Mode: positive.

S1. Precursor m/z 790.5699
731.499:100[C41H73NaO7P+] 607.506:39 585.524:17[C39H69O3+] 146.982:16[C2H5NaO4P+] 790.572:16[C44H82NNaO7P+ precursor]
Result: Ion C44H82NNaO7P+, likely [M+Na]+ of C44H82NO7P; structure open. Likely class: Glycerophospholipids. Elutes at 19.9 min.

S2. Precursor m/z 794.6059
184.030:100 735.428:49 611.505:13[C40H67O4+]
Result: Ion C46H85NO7P+, likely [M+H]+ of C46H84NO7P; structure open. Likely class: Glycerophospholipids. This scan alone may not settle the call. Elutes at 20.0 min.

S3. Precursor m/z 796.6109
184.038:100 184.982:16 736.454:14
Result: A weak lead: PC O-38:5, C46H84NO7P, [M+H]+. What was isolated is the M+2 isotope of that ion. Elutes at 20.0 min.

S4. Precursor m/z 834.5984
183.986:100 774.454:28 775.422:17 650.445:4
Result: Ion formula probably C48H85NO8P+. This scan alone may not settle the call. Elutes at 20.1 min.

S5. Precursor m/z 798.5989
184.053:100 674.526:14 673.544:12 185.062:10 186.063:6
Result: Ion formula probably C45H85NO8P+. Elutes at 20.1 min.

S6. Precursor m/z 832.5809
649.517:100 773.509:57[C43H75NaO8P+] 146.982:35[C2H5NaO4P+] 832.583:29[C46H84NNaO8P+ precursor] 627.535:21[C41H71O4+]
Result: A weak lead: PC 38:4, C46H84NO8P, [M+Na]+. Elutes at 20.1 min.

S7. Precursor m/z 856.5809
673.516:100 146.982:37[C2H5NaO4P+] 651.535:20[C43H71O4+] 797.510:14[C45H75NaO8P+] 513.239:5[C27H39NaO6P+]
Result: A weak lead: PC 40:6, C48H84NO8P, [M+Na]+. Elutes at 20.2 min.

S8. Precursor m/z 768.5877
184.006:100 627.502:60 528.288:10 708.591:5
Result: Ion formula probably C44H83NO7P+. This scan alone may not settle the call. Elutes at 20.4 min.

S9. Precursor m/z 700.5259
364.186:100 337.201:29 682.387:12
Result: Ion formula probably C39H75NO7P+. Elutes at 20.4 min.

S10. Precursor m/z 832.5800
649.518:100 146.982:38[C2H5NaO4P+] 773.510:19[C43H75NaO8P+] 627.535:17[C41H71O4+] 341.305:7[C21H41O3+] 832.584:5[C46H84NNaO8P+ precursor] 489.238:5[C25H39NaO6P+]
Result: A weak lead: PC 38:4, C46H84NO8P, [M+Na]+. Elutes at 20.6 min.

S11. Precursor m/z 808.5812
625.517:100 749.509:71[C41H75NaO8P+] 146.982:54[C2H5NaO4P+] 808.583:46[C44H84NNaO8P+ precursor] 603.535:31[C39H71O4+]
Result: Ion formula probably C44H84NNaO8P+. Likely class: Glycerophospholipids. Elutes at 20.8 min.

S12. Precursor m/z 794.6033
183.991:100[C7H5O4P+•] 554.264:13 653.548:11 734.477:6
Result: Ion formula probably C46H85NO7P+. Likely class: Glycerophospholipids. Elutes at 20.9 min.

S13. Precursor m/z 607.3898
495.266:100[C30H40O4P+] 551.328:28[C34H48O4P+] 439.203:22[C26H32O4P+]
Result: Ion C38H56O4P+, likely [M+H]+ of C38H55O4P; structure open. Likely class: Organic phosphoric acids and derivatives. Elutes at 21.1 min.
Candidates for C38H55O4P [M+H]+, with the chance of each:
- CC(C)(C)c1ccc(OP(=O)(Oc2ccc(C(C)(C)C)cc2C(C)(C)C)Oc2ccc(C(C)(C)C)cc2C(C)(C)C)cc1 (in silico) 16%
- (2-tert-butylphenyl) bis(2,4-ditert-butylphenyl) phosphate, CC(C)(C)c1ccc(OP(=O)(Oc2ccccc2C(C)(C)C)Oc2ccc(C(C)(C)C)cc2C(C)(C)C)c(C(C)(C)C)c1 4%
- none of these 80%

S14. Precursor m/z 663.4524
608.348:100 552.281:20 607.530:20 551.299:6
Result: The ion is C42H64O4P+. This scan alone may not settle the call. Some main peaks are unassigned, so the spectrum may be mixed. Elutes at 21.2 min.

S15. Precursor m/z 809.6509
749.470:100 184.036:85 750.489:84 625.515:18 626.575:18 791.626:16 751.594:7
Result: Ion formula probably C47H90N2O6P+. This scan alone may not settle the call. Some main peaks are unassigned, so the spectrum may be mixed. Elutes at 21.2 min.

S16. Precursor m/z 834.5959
651.532:100 775.525:62[C43H77NaO8P+] 146.982:42[C2H5NaO4P+] 834.599:39[C46H86NNaO8P+ precursor] 629.551:24[C41H73O4+]
Result: Ion formula probably C46H86NNaO8P+. Likely class: Glycerophospholipids. Elutes at 21.3 min.

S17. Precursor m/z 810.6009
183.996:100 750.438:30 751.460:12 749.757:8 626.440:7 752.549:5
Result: Ion formula probably C46H85NO8P+. This scan alone may not settle the call. Elutes at 21.4 min.

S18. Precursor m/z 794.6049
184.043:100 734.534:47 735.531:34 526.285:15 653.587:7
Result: The ion is C46H85NO7P+. This scan alone may not settle the call. Elutes at 21.5 min.

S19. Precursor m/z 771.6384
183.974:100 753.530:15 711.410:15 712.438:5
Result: Ion formula probably C44H88N2O6P+. This scan alone may not settle the call. Elutes at 21.5 min.

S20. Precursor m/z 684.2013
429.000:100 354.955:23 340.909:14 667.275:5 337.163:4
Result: Reads as siloxane background ion. This scan alone may not settle the call. Elutes at 21.6 min.

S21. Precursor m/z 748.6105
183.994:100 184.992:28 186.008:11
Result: Ion formula probably C42H85NO7P+. What was isolated is the M+2 isotope of that ion. Elutes at 21.6 min.

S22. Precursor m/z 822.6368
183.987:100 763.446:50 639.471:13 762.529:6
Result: Ion formula probably C48H89NO7P+. This scan alone may not settle the call. Elutes at 21.6 min.

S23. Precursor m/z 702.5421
364.277:100 339.312:28 390.295:25 684.533:16[C39H75NO6P+] 313.295:5
Result: The ion is C39H77NO7P+. Likely class: Glycerophospholipids. This scan alone may not settle the call. Elutes at 21.7 min.

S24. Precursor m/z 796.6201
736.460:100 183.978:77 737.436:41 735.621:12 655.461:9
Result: Ion formula probably C46H87NO7P+. This scan alone may not settle the call. Elutes at 21.9 min.

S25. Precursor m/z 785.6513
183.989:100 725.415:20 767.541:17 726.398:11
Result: The ion is C45H90N2O6P+. Elutes at 21.9 min.

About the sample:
Organism or sample type: Homo sapiens
MS platform: LTQ Velos ETD
Run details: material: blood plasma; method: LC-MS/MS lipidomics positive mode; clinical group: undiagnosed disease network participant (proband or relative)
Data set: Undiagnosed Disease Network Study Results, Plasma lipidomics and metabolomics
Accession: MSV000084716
